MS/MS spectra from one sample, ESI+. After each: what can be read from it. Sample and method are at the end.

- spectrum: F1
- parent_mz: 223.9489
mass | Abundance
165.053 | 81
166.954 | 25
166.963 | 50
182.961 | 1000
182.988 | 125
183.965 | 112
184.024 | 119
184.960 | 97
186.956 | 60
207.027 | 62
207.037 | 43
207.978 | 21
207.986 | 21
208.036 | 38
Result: Likely inorganic or metal-containing ion. (p = 0.80). tR 0.4 min.

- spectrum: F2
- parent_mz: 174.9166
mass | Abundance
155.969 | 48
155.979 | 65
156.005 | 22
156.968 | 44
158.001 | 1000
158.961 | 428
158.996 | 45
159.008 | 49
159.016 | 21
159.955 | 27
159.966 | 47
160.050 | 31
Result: Likely inorganic or metal-containing ion. A better scan would help confirm this. (p = 0.78). tR 0.4 min.

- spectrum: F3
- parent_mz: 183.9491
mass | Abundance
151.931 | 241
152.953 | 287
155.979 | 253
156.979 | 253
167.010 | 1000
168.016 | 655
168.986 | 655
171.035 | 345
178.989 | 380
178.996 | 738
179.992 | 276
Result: Likely inorganic or metal-containing ion. A better scan would help confirm this. (p = 0.78). tR 0.4 min.

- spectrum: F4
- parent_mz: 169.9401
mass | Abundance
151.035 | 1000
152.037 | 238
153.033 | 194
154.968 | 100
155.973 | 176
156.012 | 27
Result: Likely inorganic or metal-containing ion. A better scan would help confirm this. (p = 0.78). tR 0.4 min.

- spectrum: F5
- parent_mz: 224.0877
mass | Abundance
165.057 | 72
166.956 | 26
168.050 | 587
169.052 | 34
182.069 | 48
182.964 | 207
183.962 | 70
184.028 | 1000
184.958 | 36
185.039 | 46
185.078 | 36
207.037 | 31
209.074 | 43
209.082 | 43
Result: Likely inorganic or metal-containing ion. A better scan would help confirm this. (p = 0.78). tR 0.4 min.

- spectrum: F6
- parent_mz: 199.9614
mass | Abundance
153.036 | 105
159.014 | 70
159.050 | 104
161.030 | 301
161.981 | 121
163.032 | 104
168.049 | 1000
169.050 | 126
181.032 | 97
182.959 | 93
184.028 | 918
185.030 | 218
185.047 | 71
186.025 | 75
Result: Likely inorganic or metal-containing ion. A better scan would help confirm this. (p = 0.78). tR 0.4 min.

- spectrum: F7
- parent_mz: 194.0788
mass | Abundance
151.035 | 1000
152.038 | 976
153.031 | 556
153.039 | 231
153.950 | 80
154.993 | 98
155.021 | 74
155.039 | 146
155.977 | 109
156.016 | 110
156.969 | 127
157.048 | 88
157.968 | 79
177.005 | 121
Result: Likely inorganic or metal-containing ion. A better scan would help confirm this. (p = 0.75). tR 0.4 min.

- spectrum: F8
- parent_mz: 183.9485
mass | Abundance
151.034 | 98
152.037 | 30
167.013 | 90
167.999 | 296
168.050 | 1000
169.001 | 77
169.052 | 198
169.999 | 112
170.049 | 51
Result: Likely inorganic or metal-containing ion. A better scan would help confirm this. (p = 0.78). tR 0.4 min.

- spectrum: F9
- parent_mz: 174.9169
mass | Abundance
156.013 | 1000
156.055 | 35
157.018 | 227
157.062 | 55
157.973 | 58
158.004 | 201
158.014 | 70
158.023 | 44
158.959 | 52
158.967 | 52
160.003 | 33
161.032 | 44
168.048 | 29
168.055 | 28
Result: Likely inorganic or metal-containing ion. A better scan would help confirm this. (p = 0.78). tR 0.4 min.

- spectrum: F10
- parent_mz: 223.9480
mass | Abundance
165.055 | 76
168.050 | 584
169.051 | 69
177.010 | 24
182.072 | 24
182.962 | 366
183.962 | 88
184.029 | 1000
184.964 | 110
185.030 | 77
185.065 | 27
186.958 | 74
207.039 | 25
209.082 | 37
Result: Likely inorganic or metal-containing ion. A better scan would help confirm this. (p = 0.78). tR 0.4 min.

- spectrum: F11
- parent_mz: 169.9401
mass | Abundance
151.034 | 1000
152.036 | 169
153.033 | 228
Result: Likely inorganic or metal-containing ion. A better scan would help confirm this. (p = 0.77). tR 0.4 min.

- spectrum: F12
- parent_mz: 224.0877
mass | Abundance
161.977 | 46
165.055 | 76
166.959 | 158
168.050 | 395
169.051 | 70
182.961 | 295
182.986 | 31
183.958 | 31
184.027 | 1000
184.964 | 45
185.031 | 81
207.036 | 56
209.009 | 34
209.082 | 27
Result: Likely inorganic or metal-containing ion. A better scan would help confirm this. (p = 0.73). tR 0.4 min.

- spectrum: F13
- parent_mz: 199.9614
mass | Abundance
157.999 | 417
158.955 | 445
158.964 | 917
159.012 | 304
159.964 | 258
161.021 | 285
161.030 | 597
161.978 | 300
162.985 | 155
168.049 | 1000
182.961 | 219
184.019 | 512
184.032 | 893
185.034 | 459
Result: Likely inorganic or metal-containing ion. A better scan would help confirm this. (p = 0.71). tR 0.4 min.

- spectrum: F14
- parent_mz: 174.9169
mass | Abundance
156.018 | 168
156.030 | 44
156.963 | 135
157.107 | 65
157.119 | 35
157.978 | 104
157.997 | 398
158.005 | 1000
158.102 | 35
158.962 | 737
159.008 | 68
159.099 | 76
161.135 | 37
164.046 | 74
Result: Likely inorganic or metal-containing ion. (p = 0.80). tR 0.5 min.

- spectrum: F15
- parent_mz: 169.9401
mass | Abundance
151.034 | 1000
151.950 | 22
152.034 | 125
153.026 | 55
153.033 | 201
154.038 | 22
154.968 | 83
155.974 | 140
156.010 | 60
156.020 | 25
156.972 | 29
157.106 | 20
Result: Likely inorganic or metal-containing ion. A better scan would help confirm this. (p = 0.78). tR 0.5 min.

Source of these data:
Source: Zostera marina
Extract: leaf surface, C18 solid-phase adsorption, methanol elution
Material: leaf
Method: UPLC-QTOF DDA MS/MS, 1 uL injection
Title: Zostera 171106 CDWpeak 150-1200mz
Tags: seagrass
